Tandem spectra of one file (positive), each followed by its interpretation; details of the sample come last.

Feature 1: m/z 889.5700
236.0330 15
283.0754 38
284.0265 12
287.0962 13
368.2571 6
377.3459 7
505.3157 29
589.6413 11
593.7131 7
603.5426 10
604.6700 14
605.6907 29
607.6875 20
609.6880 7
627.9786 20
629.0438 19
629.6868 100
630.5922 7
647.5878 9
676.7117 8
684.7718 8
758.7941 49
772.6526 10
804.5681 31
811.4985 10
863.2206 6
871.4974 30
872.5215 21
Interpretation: Ion formula probably C47H84O13P+. What was isolated is the M+2 isotope of that ion. It comes off at 4871 s.

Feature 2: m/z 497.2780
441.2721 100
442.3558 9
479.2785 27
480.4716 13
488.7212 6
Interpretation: Composition C28H43NaO4P+; not identified further. This ion alone may not settle the call. Some main peaks are unassigned, so the spectrum may be mixed. It comes off at 4968 s.

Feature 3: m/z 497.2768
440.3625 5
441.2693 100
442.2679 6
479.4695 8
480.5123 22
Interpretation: Ion formula probably C28H43NaO4P+. This ion alone may not settle the call. Some main peaks are unassigned, so the spectrum may be mixed. It comes off at 5032 s.

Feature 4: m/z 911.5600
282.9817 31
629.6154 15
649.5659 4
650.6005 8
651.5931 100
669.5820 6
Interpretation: Likely the lipid PI 38:3 (C47H85O13P, [M+Na]+). This scan alone may not settle the call. (p = 0.87). It comes off at 5172 s.
Peak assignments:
282.9817 = C5H9NaO10P+
669.5820 = C44H77O4+

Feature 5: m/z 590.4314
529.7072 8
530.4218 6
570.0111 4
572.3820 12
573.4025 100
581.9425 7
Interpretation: Ranked ion formulas (unconfirmed): C33H62NNaO4P+, score 0.70; C37H56N3O3+, score 0.29. Top candidate: [M+Na]+ of C33H62NO4P. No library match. It comes off at 5248 s.

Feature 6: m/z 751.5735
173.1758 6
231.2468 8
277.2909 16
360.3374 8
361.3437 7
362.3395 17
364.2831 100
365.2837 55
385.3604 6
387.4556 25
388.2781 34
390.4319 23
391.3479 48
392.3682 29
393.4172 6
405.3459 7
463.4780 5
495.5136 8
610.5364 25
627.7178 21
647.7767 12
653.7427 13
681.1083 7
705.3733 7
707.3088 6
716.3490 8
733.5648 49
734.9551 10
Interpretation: Mass differences fit H2O to 733.5648. Low-mass fragments fit 173.1758 C8H21N4+. Formula: undetermined. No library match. It comes off at 5289 s.

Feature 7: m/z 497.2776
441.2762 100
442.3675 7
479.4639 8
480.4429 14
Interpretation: Ion formula probably C28H43NaO4P+. This ion alone may not settle the call. Some main peaks are unassigned, so the spectrum may be mixed. It comes off at 5344 s.

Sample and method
Organism: Homo sapiens
MS platform: LTQ Orbitrap Velos
Preparation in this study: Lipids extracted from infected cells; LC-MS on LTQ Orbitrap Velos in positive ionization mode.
Sample metadata: strain: 2B4; time: 0 h post-infection; treatment: mock infection; method: lipidomics, positive ionization, LTQ Orbitrap Velos; dose: MOI 5; material: cells
Title: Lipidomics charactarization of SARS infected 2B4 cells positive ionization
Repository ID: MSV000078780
